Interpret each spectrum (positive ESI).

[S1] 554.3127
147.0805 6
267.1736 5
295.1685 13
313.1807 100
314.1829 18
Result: Ion C32H44NO7+, likely [M+NH4]+ of C32H40O7; structure open. RT = 7.5 min.
Peak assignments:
- 147.0805 C10H11O+
- 267.1736 C19H23O+
- 295.1685 C20H23O2+
- 313.1807 C20H25O3+

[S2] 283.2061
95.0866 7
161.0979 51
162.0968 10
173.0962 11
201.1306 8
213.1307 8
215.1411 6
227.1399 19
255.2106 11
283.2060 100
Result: Best ion formula, uncertain: C20H27O+. RT = 7.2 min

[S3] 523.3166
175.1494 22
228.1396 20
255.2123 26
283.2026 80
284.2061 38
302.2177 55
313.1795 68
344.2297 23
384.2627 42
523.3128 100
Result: No confident formula. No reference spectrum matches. RT = 7.2 min

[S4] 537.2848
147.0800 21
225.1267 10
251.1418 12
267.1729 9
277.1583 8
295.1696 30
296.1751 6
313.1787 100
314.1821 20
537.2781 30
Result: Ion C32H41O7+, likely [M+H]+ of C32H40O7; structure open. RT = 7.3 min.
Peak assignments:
- 147.0800 C10H11O+
- 225.1267 C16H17O+
- 251.1418 C18H19O+
- 267.1729 C19H23O+
- 277.1583 C20H21O+
- 295.1696 C20H23O2+
- 313.1787 C20H25O3+
- 537.2781 C32H41O7+ precursor

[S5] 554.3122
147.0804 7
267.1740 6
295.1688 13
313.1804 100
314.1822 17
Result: Ion C32H44NO7+, likely [M+NH4]+ of C32H40O7; structure open. RT = 7.4 min.
Peak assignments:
- 147.0804 C10H11O+
- 267.1740 C19H23O+
- 295.1688 C20H23O2+
- 313.1804 C20H25O3+

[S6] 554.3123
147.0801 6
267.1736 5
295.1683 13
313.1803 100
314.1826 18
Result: Ion C32H44NO7+, likely [M+NH4]+ of C32H40O7; structure open. RT = 7.5 min.
Peak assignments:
- 147.0801 C10H11O+
- 267.1736 C19H23O+
- 295.1683 C20H23O2+
- 313.1803 C20H25O3+

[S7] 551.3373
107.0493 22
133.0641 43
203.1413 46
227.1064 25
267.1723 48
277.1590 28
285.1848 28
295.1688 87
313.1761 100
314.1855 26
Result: Formula candidates: C27H52O9P+ 0.56; C29H47N2O8+ 0.08. If right, neutral C27H51O9P, [M+H]+. If C27H52O9P+: main product ions: 313.1761 C13H30O6P+, 203.1413 C14H19O+, 133.0641 C9H9O+, 107.0493 C7H7O+. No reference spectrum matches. RT = 7.9 min

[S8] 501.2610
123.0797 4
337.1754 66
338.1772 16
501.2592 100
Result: Best ion formula, uncertain: C30H38NaO5+. This ion alone may not settle the call. RT = 7.9 min.
Peak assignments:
- 123.0797 C8H11O+
- 501.2592 C30H38NaO5+ precursor

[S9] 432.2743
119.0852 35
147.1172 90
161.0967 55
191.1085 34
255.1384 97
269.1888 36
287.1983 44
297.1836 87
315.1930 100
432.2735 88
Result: Best ion formula, uncertain: C25H38NO5+. RT = 7.1 min.
Peak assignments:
- 119.0852 C9H11+
- 147.1172 C11H15+
- 161.0967 C11H13O+
- 191.1085 C12H15O2+
- 255.1384 C17H19O2+
- 269.1888 C19H25O+
- 287.1983 C19H27O2+
- 297.1836 C20H25O2+
- 315.1930 C20H27O3+
- 432.2735 C25H38NO5+ precursor

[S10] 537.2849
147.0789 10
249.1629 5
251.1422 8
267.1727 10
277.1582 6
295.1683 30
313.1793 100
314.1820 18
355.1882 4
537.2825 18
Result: Ion C32H41O7+, likely [M+H]+ of C32H40O7; structure open. RT = 7.5 min.
Peak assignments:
- 147.0789 C10H11O+
- 249.1629 C19H21+
- 251.1422 C18H19O+
- 267.1727 C19H23O+
- 277.1582 C20H21O+
- 295.1683 C20H23O2+
- 313.1793 C20H25O3+
- 355.1882 C22H27O4+
- 537.2825 C32H41O7+ precursor

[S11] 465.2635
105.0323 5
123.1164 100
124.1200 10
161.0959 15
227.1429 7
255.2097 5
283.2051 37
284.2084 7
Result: Best ion formula, uncertain: C29H37O5+. A better scan would help confirm this. RT = 7.3 min.
Peak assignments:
- 105.0323 C7H5O+
- 123.1164 C9H15+
- 161.0959 C11H13O+
- 227.1429 C16H19O+
- 255.2097 C19H27+
- 283.2051 C20H27O+

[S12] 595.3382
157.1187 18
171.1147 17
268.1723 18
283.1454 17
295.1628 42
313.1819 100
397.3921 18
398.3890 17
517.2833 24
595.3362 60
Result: Best ion formula, uncertain: C34H47N2O7+. This ion alone may not settle the call. RT = 7.4 min.
Peak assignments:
- 171.1147 C13H15+
- 268.1723 C11H26NO6+
- 295.1628 C15H23N2O4+
- 595.3362 C34H47N2O7+ precursor

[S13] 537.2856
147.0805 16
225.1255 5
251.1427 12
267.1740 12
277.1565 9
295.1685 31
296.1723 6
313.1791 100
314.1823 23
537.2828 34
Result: Ion C32H41O7+, likely [M+H]+ of C32H40O7; structure open. RT = 7.4 min.
Peak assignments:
- 147.0805 C10H11O+
- 225.1255 C16H17O+
- 251.1427 C18H19O+
- 267.1740 C19H23O+
- 277.1565 C20H21O+
- 295.1685 C20H23O2+
- 313.1791 C20H25O3+
- 537.2828 C32H41O7+ precursor

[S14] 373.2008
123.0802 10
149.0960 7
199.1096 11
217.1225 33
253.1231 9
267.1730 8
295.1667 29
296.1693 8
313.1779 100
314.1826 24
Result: Ion C22H29O5+, likely [M+H]+ of C22H28O5; structure open. RT = 7.3 min.
Peak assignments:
- 123.0802 C8H11O+
- 149.0960 C10H13O+
- 199.1096 C14H15O+
- 217.1225 C14H17O2+
- 253.1231 C17H17O2+
- 267.1730 C19H23O+
- 295.1667 C20H23O2+
- 313.1779 C20H25O3+

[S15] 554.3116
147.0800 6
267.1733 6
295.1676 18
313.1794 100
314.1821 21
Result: Ion C32H44NO7+, likely [M+NH4]+ of C32H40O7; structure open. RT = 7.5 min.
Peak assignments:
- 147.0800 C10H11O+
- 267.1733 C19H23O+
- 295.1676 C20H23O2+
- 313.1794 C20H25O3+

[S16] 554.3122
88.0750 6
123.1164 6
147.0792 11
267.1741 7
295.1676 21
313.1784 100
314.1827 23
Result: Ion C32H44NO7+, likely [M+NH4]+ of C32H40O7; structure open. RT = 7.2 min.
Peak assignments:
- 123.1164 C9H15+
- 147.0792 C10H11O+
- 267.1741 C19H23O+
- 295.1676 C20H23O2+
- 313.1784 C20H25O3+

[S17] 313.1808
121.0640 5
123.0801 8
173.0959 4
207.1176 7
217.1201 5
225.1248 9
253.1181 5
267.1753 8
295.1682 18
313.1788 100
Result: Best ion formula, uncertain: C20H25O3+. RT = 7.6 min.
Peak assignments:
- 121.0640 C8H9O+
- 123.0801 C8H11O+
- 173.0959 C12H13O+
- 207.1176 C16H15+
- 217.1201 C14H17O2+
- 225.1248 C16H17O+
- 267.1753 C19H23O+
- 295.1682 C20H23O2+
- 313.1788 C20H25O3+ precursor

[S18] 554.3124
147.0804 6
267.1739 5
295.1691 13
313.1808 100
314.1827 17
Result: Ion C32H44NO7+, likely [M+NH4]+ of C32H40O7; structure open. RT = 7.4 min.
Peak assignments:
- 147.0804 C10H11O+
- 267.1739 C19H23O+
- 295.1691 C20H23O2+
- 313.1808 C20H25O3+

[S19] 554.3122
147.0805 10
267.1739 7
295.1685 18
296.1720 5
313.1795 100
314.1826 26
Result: Ion C32H44NO7+, likely [M+NH4]+ of C32H40O7; structure open. RT = 7.3 min.
Peak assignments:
- 147.0805 C10H11O+
- 267.1739 C19H23O+
- 295.1685 C20H23O2+
- 313.1795 C20H25O3+

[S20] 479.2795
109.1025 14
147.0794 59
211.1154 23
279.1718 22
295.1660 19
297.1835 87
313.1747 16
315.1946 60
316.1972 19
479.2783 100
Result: Best ion formula, uncertain: C30H39O5+. Likely class: Prenol lipids. A better scan would help confirm this. RT = 7.8 min.
Peak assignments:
- 109.1025 C8H13+
- 147.0794 C10H11O+
- 279.1718 C20H23O+
- 295.1660 C20H23O2+
- 297.1835 C20H25O2+
- 315.1946 C20H27O3+
- 479.2783 C30H39O5+ precursor

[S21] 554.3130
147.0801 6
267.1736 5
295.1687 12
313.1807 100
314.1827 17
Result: Ion C32H44NO7+, likely [M+NH4]+ of C32H40O7; structure open. RT = 7.5 min.
Peak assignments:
- 147.0801 C10H11O+
- 267.1736 C19H23O+
- 295.1687 C20H23O2+
- 313.1807 C20H25O3+

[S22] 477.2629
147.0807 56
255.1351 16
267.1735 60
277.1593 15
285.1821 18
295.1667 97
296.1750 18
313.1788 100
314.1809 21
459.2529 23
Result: Mass differences fit H2O to 459.2529. No confident formula. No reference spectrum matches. RT = 7.5 min

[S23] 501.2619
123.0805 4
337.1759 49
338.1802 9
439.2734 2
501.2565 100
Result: Best ion formula, uncertain: C30H38NaO5+. Likely class: Prenol lipids. This ion alone may not settle the call. RT = 7.8 min.
Peak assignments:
- 123.0805 C8H11O+
- 501.2565 C30H38NaO5+ precursor

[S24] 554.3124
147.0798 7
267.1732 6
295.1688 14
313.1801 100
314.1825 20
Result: Ion C32H44NO7+, likely [M+NH4]+ of C32H40O7; structure open. RT = 7.4 min.
Peak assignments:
- 147.0798 C10H11O+
- 267.1732 C19H23O+
- 295.1688 C20H23O2+
- 313.1801 C20H25O3+

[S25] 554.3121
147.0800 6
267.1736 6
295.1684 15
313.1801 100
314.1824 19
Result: Ion C32H44NO7+, likely [M+NH4]+ of C32H40O7; structure open. RT = 7.5 min.
Peak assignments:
- 147.0800 C10H11O+
- 267.1736 C19H23O+
- 295.1684 C20H23O2+
- 313.1801 C20H25O3+

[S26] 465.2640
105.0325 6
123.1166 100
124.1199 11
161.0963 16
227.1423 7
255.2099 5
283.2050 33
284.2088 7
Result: Best ion formula, uncertain: C29H37O5+. A better scan would help confirm this. RT = 7.3 min.
Peak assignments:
- 105.0325 C7H5O+
- 123.1166 C9H15+
- 161.0963 C11H13O+
- 227.1423 C16H19O+
- 255.2099 C19H27+
- 283.2050 C20H27O+

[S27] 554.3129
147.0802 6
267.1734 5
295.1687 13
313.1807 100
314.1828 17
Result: Ion C32H44NO7+, likely [M+NH4]+ of C32H40O7; structure open. RT = 7.5 min.
Peak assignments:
- 147.0802 C10H11O+
- 267.1734 C19H23O+
- 295.1687 C20H23O2+
- 313.1807 C20H25O3+

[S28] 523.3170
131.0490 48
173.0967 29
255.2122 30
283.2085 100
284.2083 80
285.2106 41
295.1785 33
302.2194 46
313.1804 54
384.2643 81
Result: No confident formula. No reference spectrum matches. RT = 7.2 min

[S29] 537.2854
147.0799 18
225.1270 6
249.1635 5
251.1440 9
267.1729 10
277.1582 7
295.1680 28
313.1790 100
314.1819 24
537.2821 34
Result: Ion C32H41O7+, likely [M+H]+ of C32H40O7; structure open. RT = 7.4 min.
Peak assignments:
- 147.0799 C10H11O+
- 225.1270 C16H17O+
- 249.1635 C19H21+
- 251.1440 C18H19O+
- 267.1729 C19H23O+
- 277.1582 C20H21O+
- 295.1680 C20H23O2+
- 313.1790 C20H25O3+
- 537.2821 C32H41O7+ precursor

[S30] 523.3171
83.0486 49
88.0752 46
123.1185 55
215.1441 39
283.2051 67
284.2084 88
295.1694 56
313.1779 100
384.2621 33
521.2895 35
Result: By mass alone: 123.1185 C9H15+, 88.0752 C4H10NO+. No confident formula. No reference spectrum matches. RT = 7.2 min

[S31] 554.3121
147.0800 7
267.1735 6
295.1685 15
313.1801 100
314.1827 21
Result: Ion C32H44NO7+, likely [M+NH4]+ of C32H40O7; structure open. RT = 7.4 min.
Peak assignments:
- 147.0800 C10H11O+
- 267.1735 C19H23O+
- 295.1685 C20H23O2+
- 313.1801 C20H25O3+

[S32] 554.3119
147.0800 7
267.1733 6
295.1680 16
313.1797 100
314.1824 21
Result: Ion C32H44NO7+, likely [M+NH4]+ of C32H40O7; structure open. RT = 7.5 min.
Peak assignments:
- 147.0800 C10H11O+
- 267.1733 C19H23O+
- 295.1680 C20H23O2+
- 313.1797 C20H25O3+

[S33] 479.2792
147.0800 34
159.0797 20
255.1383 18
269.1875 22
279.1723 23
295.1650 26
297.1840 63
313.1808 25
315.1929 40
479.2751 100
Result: Ion C30H39O5+, likely [M+H]+ of C30H38O5; structure open. Likely class: Prenol lipids. A better scan would help confirm this. RT = 7.9 min.
Peak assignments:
- 147.0800 C10H11O+
- 159.0797 C11H11O+
- 255.1383 C17H19O2+
- 269.1875 C19H25O+
- 279.1723 C20H23O+
- 297.1840 C20H25O2+
- 313.1808 C20H25O3+
- 315.1929 C20H27O3+
- 479.2751 C30H39O5+ precursor

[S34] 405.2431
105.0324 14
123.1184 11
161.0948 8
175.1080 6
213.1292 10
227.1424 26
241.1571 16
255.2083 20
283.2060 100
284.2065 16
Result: Best ion formula, uncertain: C27H33O3+. RT = 7.2 min.
Peak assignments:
- 105.0324 C7H5O+
- 123.1184 C9H15+
- 161.0948 C11H13O+
- 213.1292 C15H17O+
- 227.1424 C16H19O+
- 241.1571 C17H21O+
- 255.2083 C19H27+
- 283.2060 C20H27O+

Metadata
Source: Euphorbia weberbaueri
Instrument: Maxis II q-TOF
Preparation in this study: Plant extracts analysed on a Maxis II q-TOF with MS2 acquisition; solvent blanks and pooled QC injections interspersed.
Title: Various plant parts
Accession: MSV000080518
